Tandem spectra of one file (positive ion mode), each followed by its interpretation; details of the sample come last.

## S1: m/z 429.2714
[70.0652 <26.1>[C4H8N+] 86.0965 <6.7>[C5H12N+] 126.1278 <24.0>[C8H16N+] 169.1339 <41.2>[C9H17N2O+] 183.1496 <93.9>[C10H19N2O+] 197.1288 <12.8>[C10H17N2O2+] 211.1445 <100.0>[C11H19N2O2+] 310.2133 <24.6>[C16H28N3O3+] 316.1874 <14.7>[C14H26N3O5+] 429.2716 <13.6>[C20H37N4O6+ precursor]]
What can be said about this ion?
Likely formula C20H36N4O6 ([M+H]+, ion C20H37N4O6+). This scan alone may not settle the call. Confidence 0.92. Elutes at 3.2 min.
Candidates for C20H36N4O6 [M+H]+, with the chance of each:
- 0.07 CCC(C)C(NC(=O)C1CCCN1C(=O)C(N)C(C)C)C(=O)NC(C(=O)O)C(C)O (in silico)
- 0.04 CC(C)CC(NC(=O)C1CCCN1C(=O)C(N)C(C)C)C(=O)NC(C(=O)O)C(C)O (in silico)
- 0.89 none of these

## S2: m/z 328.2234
[70.0652 <100.0>[C4H8N+] 72.0808 <13.6>[C4H10N+] 86.0965 <3.6> 98.0602 <2.3> 169.1340 <6.7>[C9H17N2O+] 183.1497 <2.7> 197.1290 <2.7> 215.1397 <11.2>[C10H19N2O3+] 229.1553 <49.3>[C11H21N2O3+ loss of C5H9NO]]
Which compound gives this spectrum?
[M+H]+ of C16H29N3O4; a weak lead is Diprotin B, CC(C)CC(NC(=O)C1CCCN1C(=O)C(N)C(C)C)C(=O)O or something close to it. Confidence 0.52. Elutes at 3.2 min.
Candidates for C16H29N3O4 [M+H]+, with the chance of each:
- 0.30 Diprotin B, CC(C)CC(NC(=O)C1CCCN1C(=O)C(N)C(C)C)C(=O)O
- 0.11 CCC(C)C(NC(=O)C1CCCN1C(=O)C(N)C(C)C)C(=O)O
- 0.59 none of these

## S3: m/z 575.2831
[98.0600 <10.8>[C5H8NO+] 120.0808 <60.8>[C8H10N+] 216.0981 <12.4>[C8H14N3O4+] 217.0823 <10.7> 217.1338 <100.0>[C13H17N2O+] 226.1190 <40.2>[C10H16N3O3+] 245.1288 <54.4>[C14H17N2O2+] 331.1613 <79.0>[C13H23N4O6+] 428.2144 <86.3>[C18H30N5O7+] 575.2819 <31.9>[C27H39N6O8+ precursor]]
Annotation?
Likely NC(=O)CCC(NC(=O)C1CCCN1C(=O)C1CCCN1C(=O)C(N)Cc1ccccc1)C(=O)NC(CO)C(=O)O or a close isomer (C27H38N6O8, [M+H]+). Confidence 0.78. Elutes at 3.2 min.
Candidates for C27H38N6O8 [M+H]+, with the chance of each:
- 0.78 NC(=O)CCC(NC(=O)C1CCCN1C(=O)C1CCCN1C(=O)C(N)Cc1ccccc1)C(=O)NC(CO)C(=O)O
- 0.22 none of these

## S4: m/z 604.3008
[86.0963 <47.5>[C5H12N+] 129.1023 <14.4>[C6H13N2O+] 167.0817 <22.1>[C8H11N2O2+] 183.1497 <15.2>[C10H19N2O+] 211.1082 <36.3>[C10H15N2O3+] 229.1191 <23.4>[C10H17N2O4+] 229.1554 <100.0>[C11H21N2O3+] 358.1437 <32.9> 376.1549 <44.7> 376.1962 <14.6>[C17H30NO8+]]
Best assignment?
Ion formula probably C29H42N5O9+. This scan alone may not settle the call. Confidence 0.69. Elutes at 3.3 min.

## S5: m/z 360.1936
[70.0651 <100.0>[C4H8N+] 86.0964 <4.8>[C5H12N+] 116.0706 <11.3>[C5H10NO2+] 120.0808 <8.7>[C8H10N+] 183.1494 <4.0>[C10H19N2O+] 217.1338 <23.2>[C13H17N2O+] 245.1288 <4.1>[C14H17N2O2+] 247.1114 <23.2>[C18H15O+] 263.1393 <2.8>]
Best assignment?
Likely Pro-Phe-Pro, O=C(NC(Cc1ccccc1)C(=O)N1CCCC1C(=O)O)C1CCCN1 or a close isomer (C19H25N3O4, [M+H]+). Confidence 0.74. Elutes at 3.3 min.
Candidates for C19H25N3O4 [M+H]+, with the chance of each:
- 0.74 Pro-Phe-Pro, O=C(NC(Cc1ccccc1)C(=O)N1CCCC1C(=O)O)C1CCCN1
- 0.05 Phe-Pro-Pro, NC(Cc1ccccc1)C(=O)N1CCCC1C(=O)N1CCCC1C(=O)O
- 0.21 none of these

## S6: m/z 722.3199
[216.0983 <5.2> 217.0823 <4.4> 226.1191 <11.3>[C10H16N3O3+] 267.1165 <7.5> 323.1715 <8.1>[C15H23N4O4+] 328.1657 <6.9> 331.1613 <19.6>[C13H23N4O6+] 392.1644 <6.7> 428.2139 <100.0>[C18H30N5O7+] 722.3156 <4.2>[C32H48N7O10S+ precursor]]
What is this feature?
Ion formula probably C32H48N7O10S+. Confidence 0.67. Elutes at 3.3 min.
Candidates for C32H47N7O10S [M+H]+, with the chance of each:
- 0.10 CS(=O)CCC(N)C(=O)NC(Cc1ccccc1)C(=O)N1CCCC1C(=O)N1CCCC1C(=O)NC(CCC(N)=O)C(=O)NC(CO)C(=O)O (in silico)
- 0.90 none of these

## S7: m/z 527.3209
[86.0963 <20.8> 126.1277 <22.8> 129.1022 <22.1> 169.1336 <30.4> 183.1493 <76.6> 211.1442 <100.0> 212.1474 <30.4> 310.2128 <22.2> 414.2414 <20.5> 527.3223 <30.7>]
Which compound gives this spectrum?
Fragments with one fitting formula: 169.1336 C9H17N2O+, 129.1022 C6H13N2O+, 126.1277 C8H16N+, 86.0963 C5H12N+. Elutes at 3.3 min.

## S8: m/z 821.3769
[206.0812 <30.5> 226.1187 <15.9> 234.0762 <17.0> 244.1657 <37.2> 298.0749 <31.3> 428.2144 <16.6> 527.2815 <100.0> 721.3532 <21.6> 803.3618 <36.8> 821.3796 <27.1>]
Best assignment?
Unknown. Elutes at 3.3 min.

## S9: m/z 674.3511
[120.0807 <62.8>[C8H10N+] 217.1339 <100.0>[C13H17N2O+] 226.1190 <59.8>[C10H16N3O3+] 245.1288 <46.7>[C14H17N2O2+] 313.1511 <13.0>[C13H21N4O5+] 323.1717 <16.7>[C15H23N4O4+] 430.2301 <56.3>[C18H32N5O7+] 470.2399 <15.2> 527.2814 <78.2>[C23H39N6O8+] 674.3495 <36.2>[C32H48N7O9+ precursor]]
What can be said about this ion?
Likely CC(C)C(NC(=O)C(CO)NC(=O)C(CCC(N)=O)NC(=O)C1CCCN1C(=O)C1CCCN1C(=O)C(N)Cc1ccccc1)C(=O)O or a close isomer (C32H47N7O9, [M+H]+). Confidence 0.75. Elutes at 3.4 min.
Candidates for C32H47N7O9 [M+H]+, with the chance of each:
- 0.75 CC(C)C(NC(=O)C(CO)NC(=O)C(CCC(N)=O)NC(=O)C1CCCN1C(=O)C1CCCN1C(=O)C(N)Cc1ccccc1)C(=O)O
- 0.25 none of these

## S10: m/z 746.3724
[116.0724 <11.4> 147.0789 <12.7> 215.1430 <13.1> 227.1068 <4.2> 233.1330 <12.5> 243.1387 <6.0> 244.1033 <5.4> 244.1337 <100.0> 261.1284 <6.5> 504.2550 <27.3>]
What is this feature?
Tentative formulas, best first: C34H56N3O15+ (91% of fragment height). Elutes at 3.4 min.

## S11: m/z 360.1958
[61.0107 <4.9>[C2H5S+] 70.0651 <100.0>[C4H8N+] 86.0964 <3.8> 104.0528 <23.2>[C4H10NS+] 181.0972 <5.4>[C9H13N2O2+] 183.1492 <3.7> 201.1056 <7.3>[C9H17N2OS+] 229.1005 <2.5> 229.1548 <75.2>[C11H21N2O3+] 360.1949 <2.8>[C16H30N3O4S+ precursor]]
What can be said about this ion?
Likely formula C16H29N3O4S ([M+H]+, ion C16H30N3O4S+). Confidence 0.90. Elutes at 3.4 min.
Candidates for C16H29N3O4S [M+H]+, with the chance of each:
- 0.20 Met-Pro-Leu, CSCCC(N)C(=O)N1CCCC1C(=O)NC(CC(C)C)C(=O)O
- 0.17 Met-Pro-Ile, CCC(C)C(NC(=O)C1CCCN1C(=O)C(N)CCSC)C(=O)O
- 0.63 none of these

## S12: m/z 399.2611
[70.0651 <100.0>[C4H8N+] 72.0807 <11.3>[C4H10N+] 86.0964 <2.2> 143.1180 <11.7>[C7H15N2O+] 183.1496 <5.1>[C10H19N2O+] 229.1552 <94.9>[C11H21N2O3+]]
Which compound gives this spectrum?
[M+H]+ of C19H34N4O5; a weak lead is CCC(C)C(NC(=O)C1CCCN1C(=O)C(NC(=O)C(C)N)C(C)C)C(=O)O or something close to it. Confidence 0.52. Elutes at 3.4 min.
Candidates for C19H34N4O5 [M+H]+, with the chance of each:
- 0.36 CCC(C)C(NC(=O)C1CCCN1C(=O)C(NC(=O)C(C)N)C(C)C)C(=O)O
- 0.03 CC(C)CC(NC(=O)C1CCCN1C(=O)C(NC(=O)C(C)N)C(C)C)C(=O)O (in silico)
- 0.61 none of these

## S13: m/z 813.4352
[183.1495 <73.7>[C10H19N2O+] 211.1444 <47.9>[C11H19N2O2+] 217.1187 <73.7> 244.1297 <39.5> 312.1926 <98.8> 313.1957 <68.9> 318.1665 <40.9> 528.3032 <48.6> 529.3059 <100.0> 598.3276 <42.1>]
Identity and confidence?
Likely formula C36H60N8O13 ([M+H]+, ion C36H61N8O13+). This scan alone may not settle the call. Confidence 0.89. Elutes at 3.4 min.

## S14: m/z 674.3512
[120.0808 <79.5>[C8H10N+] 217.1340 <100.0>[C13H17N2O+] 218.1372 <64.4> 226.1192 <68.9>[C10H16N3O3+] 245.1291 <48.8>[C14H17N2O2+] 246.1321 <32.3> 430.2303 <41.4>[C18H32N5O7+] 431.2333 <56.2>[C27H31N2O3+] 527.2824 <35.9>[C23H39N6O8+] 528.2852 <98.0>]
Annotation?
Likely CC(C)C(NC(=O)C(CO)NC(=O)C(CCC(N)=O)NC(=O)C1CCCN1C(=O)C1CCCN1C(=O)C(N)Cc1ccccc1)C(=O)O or a close isomer (C32H47N7O9, [M+H]+). Confidence 0.75. Elutes at 3.4 min.
Candidates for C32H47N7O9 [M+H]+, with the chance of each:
- 0.75 CC(C)C(NC(=O)C(CO)NC(=O)C(CCC(N)=O)NC(=O)C1CCCN1C(=O)C1CCCN1C(=O)C(N)Cc1ccccc1)C(=O)O
- 0.25 none of these

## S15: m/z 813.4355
[183.1490 <47.0>[C10H19N2O+] 211.1440 <28.3>[C11H19N2O2+] 217.1186 <37.6>[C9H17N2O4+] 244.1292 <100.0>[C10H18N3O4+] 245.1320 <33.8> 312.1926 <51.3> 313.1953 <42.7> 477.2344 <27.9> 529.3055 <29.3> 530.3086 <40.8>]
What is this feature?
Likely formula C36H60N8O13 ([M+H]+, ion C36H61N8O13+). This scan alone may not settle the call. Confidence 0.86. Elutes at 3.4 min.

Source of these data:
Organism: Escherichia coli
Mass spectrometer: Orbitrap ID-X
Run details: method: Orbitrap ID-X LC-MS/MS; extract: XAD resin; medium: LB
Study: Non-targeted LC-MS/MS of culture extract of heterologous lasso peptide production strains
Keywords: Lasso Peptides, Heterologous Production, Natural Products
